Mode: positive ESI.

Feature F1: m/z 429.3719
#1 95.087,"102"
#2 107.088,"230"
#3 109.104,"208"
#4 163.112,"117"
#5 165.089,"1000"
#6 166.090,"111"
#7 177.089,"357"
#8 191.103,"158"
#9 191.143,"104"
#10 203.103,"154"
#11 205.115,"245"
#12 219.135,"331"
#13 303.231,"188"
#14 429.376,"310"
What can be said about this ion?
Tentative composition C29H49O2+. Much of the strong signal is not assigned to this ion. Observed at 9.9 min.

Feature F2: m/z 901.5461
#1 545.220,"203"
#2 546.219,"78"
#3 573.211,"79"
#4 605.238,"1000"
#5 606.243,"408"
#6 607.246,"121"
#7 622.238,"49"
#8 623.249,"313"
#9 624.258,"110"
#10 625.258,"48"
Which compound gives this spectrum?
[M+H]+ of C55H72N4O7; a weak lead is C=Cc1c(C)c2cc3nc(c4c5[nH]c(cc6nc(cc1[nH]2)C(C=O)=C6CC)c(C)c5C(=O)C4(O)C(=O)OC)C(CCC(=O)OCC=C(C)CCCC(C)CCCC(C)CCCC(C)C)C3C or something close to it. Likely class: Tetrapyrroles and derivatives. Estimated probability 0.52. Observed at 11.1 min.
Peaks:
545.220 = C33H29N4O4+
573.211 = C34H29N4O5+
605.238 = C35H33N4O6+
623.249 = C35H35N4O7+
624.258 = C35H36N4O7+•
Chance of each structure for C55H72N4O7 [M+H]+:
C=Cc1c(C)c2cc3nc(c4c5[nH]c(cc6nc(cc1[nH]2)C(C=O)=C6CC)c(C)c5C(=O)C4(O)C(=O)OC)C(CCC(=O)OCC=C(C)CCCC(C)CCCC(C)CCCC(C)C)C3C (52%)
none of these (48%)

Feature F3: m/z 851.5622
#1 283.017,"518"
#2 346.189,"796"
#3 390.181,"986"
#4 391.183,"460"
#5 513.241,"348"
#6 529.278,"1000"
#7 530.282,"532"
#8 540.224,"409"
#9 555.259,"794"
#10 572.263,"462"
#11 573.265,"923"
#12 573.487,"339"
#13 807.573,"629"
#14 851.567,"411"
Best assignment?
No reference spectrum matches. No confident formula. Precursor loses CO2 to 807.573. Observed at 10.8 min.

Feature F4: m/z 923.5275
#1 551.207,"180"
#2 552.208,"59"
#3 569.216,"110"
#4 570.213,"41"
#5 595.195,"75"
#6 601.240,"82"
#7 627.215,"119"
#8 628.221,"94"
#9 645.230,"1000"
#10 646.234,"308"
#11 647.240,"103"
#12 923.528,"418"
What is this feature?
Likely formula C55H72N4O7 ([M+Na]+, ion C55H72N4NaO7+). Likely class: Tetrapyrroles and derivatives. Another ion of the same compound would help confirm this. Estimated probability 0.77. Observed at 11.1 min.
Peaks:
595.195 = C34H28N4NaO5+
923.528 = C55H72N4NaO7+ precursor

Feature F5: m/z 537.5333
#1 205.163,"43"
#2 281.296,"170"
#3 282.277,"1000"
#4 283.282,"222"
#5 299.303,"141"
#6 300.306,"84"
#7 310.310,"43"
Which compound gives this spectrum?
Likely formula C34H68N2O2 ([M+H]+, ion C34H69N2O2+). A better scan would help confirm this. Estimated probability 0.93. Observed at 10.4 min.
Peaks:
281.296 = C18H37N2+
282.277 = C18H36NO+
310.310 = C20H40NO+
Chance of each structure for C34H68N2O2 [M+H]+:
N-[2-(hexadecanoylamino)ethyl]hexadecanamide, CCCCCCCCCCCCCCCC(=O)NCCNC(=O)CCCCCCCCCCCCCCC (45%)
none of these (55%)

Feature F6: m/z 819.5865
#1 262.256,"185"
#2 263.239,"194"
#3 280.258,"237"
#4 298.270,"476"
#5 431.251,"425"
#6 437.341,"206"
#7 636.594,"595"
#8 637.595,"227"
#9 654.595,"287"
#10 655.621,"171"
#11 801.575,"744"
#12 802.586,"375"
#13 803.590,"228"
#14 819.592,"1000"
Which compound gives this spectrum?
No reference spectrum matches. No confident formula. Precursor loses H2O to 801.575. Observed at 9.9 min.

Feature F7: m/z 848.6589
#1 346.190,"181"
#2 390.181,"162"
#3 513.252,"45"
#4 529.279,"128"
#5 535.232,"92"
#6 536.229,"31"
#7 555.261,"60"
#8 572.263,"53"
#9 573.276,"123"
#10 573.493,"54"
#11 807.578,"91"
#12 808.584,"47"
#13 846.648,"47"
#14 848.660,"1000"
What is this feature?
The ion is C48H91NNaO9+. Another ion of the same compound would help confirm this. Observed at 10.9 min.

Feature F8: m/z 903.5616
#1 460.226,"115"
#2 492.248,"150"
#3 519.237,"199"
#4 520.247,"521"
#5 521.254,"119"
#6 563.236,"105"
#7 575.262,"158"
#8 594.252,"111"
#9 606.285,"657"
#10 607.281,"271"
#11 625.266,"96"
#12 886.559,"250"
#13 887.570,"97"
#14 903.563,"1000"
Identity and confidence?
Tentative composition C55H75N4O7+. This spectrum alone may not be enough to confirm it. Estimated probability 0.66. Observed at 10.7 min.
Peaks:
460.226 = C32H30NO2+
492.248 = C28H34N3O5+
520.247 = C34H34NO4+
606.285 = C38H40NO6+
607.281 = C37H39N2O6+
625.266 = C35H37N4O7+
886.559 = C55H74N4O6+•

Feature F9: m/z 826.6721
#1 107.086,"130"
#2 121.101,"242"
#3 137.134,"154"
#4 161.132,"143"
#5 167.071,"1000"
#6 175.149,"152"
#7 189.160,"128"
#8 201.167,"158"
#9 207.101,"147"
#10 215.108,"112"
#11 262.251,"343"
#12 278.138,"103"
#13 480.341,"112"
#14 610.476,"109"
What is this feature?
Tentatively the lipid HexCer 42:2;O3 (C48H91NO9, [M+H]+). A better scan would help confirm this. Estimated probability 0.63. Observed at 10.9 min.
Peaks:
107.086 = C8H11+
121.101 = C9H13+
161.132 = C12H17+
167.071 = C9H11O3+
175.149 = C13H19+
207.101 = C12H15O3+
262.251 = C18H32N+
278.138 = C15H20NO4+
480.341 = C28H48O6+•
610.476 = C36H66O7+•

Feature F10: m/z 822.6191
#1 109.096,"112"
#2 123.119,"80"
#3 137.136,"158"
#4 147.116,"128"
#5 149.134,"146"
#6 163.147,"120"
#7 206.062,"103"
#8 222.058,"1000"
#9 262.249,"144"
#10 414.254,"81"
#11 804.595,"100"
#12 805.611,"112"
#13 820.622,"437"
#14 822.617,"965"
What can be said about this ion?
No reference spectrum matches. No confident formula. Low-mass fragments fit 163.147 C12H19+, 147.116 C11H15+. Observed at 10.2 min.

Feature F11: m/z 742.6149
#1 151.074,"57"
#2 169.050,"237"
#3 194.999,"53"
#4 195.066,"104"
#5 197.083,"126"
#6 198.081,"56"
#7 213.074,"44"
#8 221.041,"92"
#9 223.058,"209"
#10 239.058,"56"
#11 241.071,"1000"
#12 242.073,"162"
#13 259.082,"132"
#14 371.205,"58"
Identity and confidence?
Tentative composition C43H84NO8+. Estimated probability 0.64. Observed at 11.0 min.
Peaks:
151.074 = C9H11O2+
169.050 = C8H9O4+
197.083 = C13H11NO+•
241.071 = C11H13O6+
259.082 = C11H15O7+
371.205 = C19H31O7+

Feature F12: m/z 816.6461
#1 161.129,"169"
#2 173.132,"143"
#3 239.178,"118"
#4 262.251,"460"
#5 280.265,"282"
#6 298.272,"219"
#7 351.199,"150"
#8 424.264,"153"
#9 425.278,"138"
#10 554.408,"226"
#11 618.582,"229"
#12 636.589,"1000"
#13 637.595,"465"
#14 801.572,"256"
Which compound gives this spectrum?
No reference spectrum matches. No confident formula. Low-mass fragments fit 173.132 C13H17+. Observed at 9.9 min.

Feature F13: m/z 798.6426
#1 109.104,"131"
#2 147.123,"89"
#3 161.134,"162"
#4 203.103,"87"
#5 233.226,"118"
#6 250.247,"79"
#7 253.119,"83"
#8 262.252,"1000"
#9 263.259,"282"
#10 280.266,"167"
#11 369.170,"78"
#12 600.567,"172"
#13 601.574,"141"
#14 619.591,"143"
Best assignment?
Tentatively the lipid HexCer 40:2;O3 (C46H87NO9, [M+H]+). Estimated probability 0.67. Observed at 10.2 min.
Peaks:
233.226 = C17H29+
262.252 = C18H32N+
601.574 = C37H77O5+

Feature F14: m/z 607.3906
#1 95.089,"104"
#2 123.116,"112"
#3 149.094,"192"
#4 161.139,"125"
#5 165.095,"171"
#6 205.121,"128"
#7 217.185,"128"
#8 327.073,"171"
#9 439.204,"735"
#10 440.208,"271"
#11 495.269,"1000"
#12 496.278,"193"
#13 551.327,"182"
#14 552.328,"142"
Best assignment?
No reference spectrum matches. No confident formula. Precursor loses C4H8 to 551.327. Low-mass fragments fit 161.139 C6H17N4O+, 123.116 C9H15+. Observed at 9.6 min.

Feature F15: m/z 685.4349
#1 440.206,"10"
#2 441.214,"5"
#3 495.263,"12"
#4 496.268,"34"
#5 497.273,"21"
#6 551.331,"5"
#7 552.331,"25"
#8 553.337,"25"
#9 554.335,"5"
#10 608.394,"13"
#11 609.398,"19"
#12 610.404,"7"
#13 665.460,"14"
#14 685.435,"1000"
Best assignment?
Likely Tris(2,4-di-tert-butylphenyl)phosphate, CC(C)(C)c1ccc(OP(=O)(Oc2ccc(C(C)(C)C)cc2C(C)(C)C)Oc2ccc(C(C)(C)C)cc2C(C)(C)C)c(C(C)(C)C)c1 (C42H63O4P, [M+Na]+). Another ion of the same compound would help confirm this. Estimated probability 0.75. Observed at 10.3 min.
Peaks:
440.206 = C24H34NaO4P+•
441.214 = C24H35NaO4P+
496.268 = C28H42NaO4P+•
551.331 = C34H48O4P+
552.331 = C32H50NaO4P+•
608.394 = C36H58NaO4P+•
685.435 = C42H63NaO4P+ precursor

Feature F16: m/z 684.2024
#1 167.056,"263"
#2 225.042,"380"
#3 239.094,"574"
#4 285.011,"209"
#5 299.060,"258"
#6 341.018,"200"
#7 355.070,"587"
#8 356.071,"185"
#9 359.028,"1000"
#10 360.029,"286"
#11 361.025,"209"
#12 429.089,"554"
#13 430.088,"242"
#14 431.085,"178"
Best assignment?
Likely siloxane background ion. Estimated probability 0.95. Observed at 10.7 min.

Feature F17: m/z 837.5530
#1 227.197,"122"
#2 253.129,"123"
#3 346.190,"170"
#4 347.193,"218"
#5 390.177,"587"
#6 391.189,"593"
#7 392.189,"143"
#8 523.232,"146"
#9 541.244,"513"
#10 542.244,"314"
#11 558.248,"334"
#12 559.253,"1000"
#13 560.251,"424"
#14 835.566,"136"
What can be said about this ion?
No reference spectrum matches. No confident formula. Observed at 9.7 min.

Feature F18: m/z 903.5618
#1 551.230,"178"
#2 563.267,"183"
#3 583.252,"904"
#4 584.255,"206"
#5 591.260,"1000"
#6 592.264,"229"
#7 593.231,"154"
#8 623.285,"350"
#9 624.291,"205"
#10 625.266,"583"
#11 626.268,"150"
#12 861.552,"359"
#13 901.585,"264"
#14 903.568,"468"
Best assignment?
Tentative composition C55H75N4O7+. This spectrum alone may not be enough to confirm it. Estimated probability 0.62. Observed at 10.4 min.
Peaks:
551.230 = C32H31N4O5+
563.267 = C34H35N4O4+
583.252 = C33H35N4O6+
591.260 = C35H35N4O5+
593.231 = C35H33N2O7+
623.285 = C36H39N4O6+
624.291 = C38H42NO7+
625.266 = C35H37N4O7+
861.552 = C53H73N4O6+ loss of C2H2O
903.568 = C55H75N4O7+ precursor

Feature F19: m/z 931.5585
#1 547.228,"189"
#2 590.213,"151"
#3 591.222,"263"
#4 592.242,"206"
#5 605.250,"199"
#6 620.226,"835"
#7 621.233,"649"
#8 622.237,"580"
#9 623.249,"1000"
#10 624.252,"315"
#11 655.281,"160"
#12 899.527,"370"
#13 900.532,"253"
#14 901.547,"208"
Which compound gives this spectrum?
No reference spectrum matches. No confident formula. Precursor loses CH2O to 901.547. Observed at 10.6 min.

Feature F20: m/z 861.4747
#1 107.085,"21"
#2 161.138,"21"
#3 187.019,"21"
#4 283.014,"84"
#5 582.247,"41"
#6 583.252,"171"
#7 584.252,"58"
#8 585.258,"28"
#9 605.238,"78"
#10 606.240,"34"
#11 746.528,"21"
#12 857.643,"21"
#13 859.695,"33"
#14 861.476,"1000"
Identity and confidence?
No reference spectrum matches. No confident formula. Low-mass fragments fit 107.085 C8H11+. Observed at 10.8 min.

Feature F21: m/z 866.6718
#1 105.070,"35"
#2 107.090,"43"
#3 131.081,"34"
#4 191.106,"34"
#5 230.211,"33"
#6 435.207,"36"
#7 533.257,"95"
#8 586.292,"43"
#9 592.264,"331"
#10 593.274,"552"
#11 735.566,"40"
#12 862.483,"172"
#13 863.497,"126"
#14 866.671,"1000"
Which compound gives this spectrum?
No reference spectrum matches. No confident formula. Low-mass fragments fit 131.081 C5H11N2O2+, 105.070 C8H9+. Observed at 10.6 min.

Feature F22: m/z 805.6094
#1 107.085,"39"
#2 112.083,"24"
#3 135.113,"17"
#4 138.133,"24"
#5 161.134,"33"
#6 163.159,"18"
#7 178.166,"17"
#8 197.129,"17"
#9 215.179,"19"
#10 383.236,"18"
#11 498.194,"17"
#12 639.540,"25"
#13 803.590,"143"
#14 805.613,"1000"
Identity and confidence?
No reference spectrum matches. No confident formula. Low-mass fragments fit 107.085 C8H11+. Observed at 10.5 min.

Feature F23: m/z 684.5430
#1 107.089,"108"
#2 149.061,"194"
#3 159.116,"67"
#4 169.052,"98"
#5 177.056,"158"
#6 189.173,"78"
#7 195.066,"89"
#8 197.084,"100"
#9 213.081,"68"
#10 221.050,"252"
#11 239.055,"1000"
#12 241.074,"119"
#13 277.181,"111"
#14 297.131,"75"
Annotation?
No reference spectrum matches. No confident formula. Low-mass fragments fit 159.116 C12H15+. Observed at 10.0 min.

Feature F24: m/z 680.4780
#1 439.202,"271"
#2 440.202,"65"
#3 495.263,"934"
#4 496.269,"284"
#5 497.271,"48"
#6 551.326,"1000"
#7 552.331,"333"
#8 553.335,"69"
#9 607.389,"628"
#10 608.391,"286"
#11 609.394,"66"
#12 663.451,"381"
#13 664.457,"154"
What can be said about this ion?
Likely Tris(2,4-di-tert-butylphenyl)phosphate, CC(C)(C)c1ccc(OP(=O)(Oc2ccc(C(C)(C)C)cc2C(C)(C)C)Oc2ccc(C(C)(C)C)cc2C(C)(C)C)c(C(C)(C)C)c1 (C42H63O4P, [M+NH4]+). Estimated probability 0.80. Observed at 10.3 min.
Peaks:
439.202 = C26H32O4P+
495.263 = C30H40O4P+
551.326 = C34H48O4P+
607.389 = C38H56O4P+ loss of C4H11N
663.451 = C42H64O4P+ loss of NH3
Chance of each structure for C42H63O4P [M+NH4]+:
Tris(2,4-di-tert-butylphenyl)phosphate, CC(C)(C)c1ccc(OP(=O)(Oc2ccc(C(C)(C)C)cc2C(C)(C)C)Oc2ccc(C(C)(C)C)cc2C(C)(C)C)c(C(C)(C)C)c1 (80%)
none of these (20%)

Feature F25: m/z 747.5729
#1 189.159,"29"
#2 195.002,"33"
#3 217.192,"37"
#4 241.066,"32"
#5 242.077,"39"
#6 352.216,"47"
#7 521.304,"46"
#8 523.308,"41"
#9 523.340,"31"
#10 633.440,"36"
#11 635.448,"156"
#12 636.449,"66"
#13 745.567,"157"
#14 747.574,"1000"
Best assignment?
Tentative composition C43H80NaO8+. Another ion of the same compound would help confirm this. Observed at 11.1 min.

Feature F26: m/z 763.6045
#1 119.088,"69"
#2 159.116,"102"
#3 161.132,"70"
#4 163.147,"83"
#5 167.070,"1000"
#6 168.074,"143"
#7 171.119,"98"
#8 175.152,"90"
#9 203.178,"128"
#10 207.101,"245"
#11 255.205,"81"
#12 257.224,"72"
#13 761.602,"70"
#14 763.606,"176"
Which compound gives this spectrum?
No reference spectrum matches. No confident formula. Low-mass fragments fit 161.132 C12H17+, 159.116 C12H15+. Observed at 11.0 min.

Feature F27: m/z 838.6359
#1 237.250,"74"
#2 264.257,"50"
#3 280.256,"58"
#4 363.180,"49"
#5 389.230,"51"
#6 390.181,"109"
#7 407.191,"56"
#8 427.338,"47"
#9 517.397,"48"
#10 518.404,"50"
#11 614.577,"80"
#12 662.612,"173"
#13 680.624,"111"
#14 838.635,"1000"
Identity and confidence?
The ion is C46H89NNaO10+. Another ion of the same compound would help confirm this. Observed at 9.9 min.

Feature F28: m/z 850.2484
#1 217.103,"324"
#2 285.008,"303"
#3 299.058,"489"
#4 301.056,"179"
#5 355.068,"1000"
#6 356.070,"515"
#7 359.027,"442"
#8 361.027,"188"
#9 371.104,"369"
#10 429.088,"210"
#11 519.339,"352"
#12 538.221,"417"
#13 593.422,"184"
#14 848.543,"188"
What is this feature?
Likely siloxane background ion. A better scan would help confirm this. Estimated probability 0.93. Observed at 9.5 min.

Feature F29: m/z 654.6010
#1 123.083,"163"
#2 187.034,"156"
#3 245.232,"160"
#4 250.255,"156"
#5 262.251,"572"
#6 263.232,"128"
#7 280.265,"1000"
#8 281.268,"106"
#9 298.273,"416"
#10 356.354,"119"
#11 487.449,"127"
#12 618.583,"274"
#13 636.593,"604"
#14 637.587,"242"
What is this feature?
Likely formula C40H79NO5 ([M+H]+, ion C40H80NO5+). A better scan would help confirm this. Estimated probability 0.75. Observed at 10.8 min.
Peaks:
280.265 = C18H34NO+
298.273 = C18H36NO2+
618.583 = C40H76NO3+ loss of 2 H2O
636.593 = C40H78NO4+ loss of H2O

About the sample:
Source: Acer (maple)
Instrument: maXis
Material: maple leaves
Extract: DCM:MeOH 2:1
Method: maXis Q-TOF, C18, positive ESI
Data set: 3DAtta texana fungus garden
Tags: Atta texana, Fungus-growing Atta texana
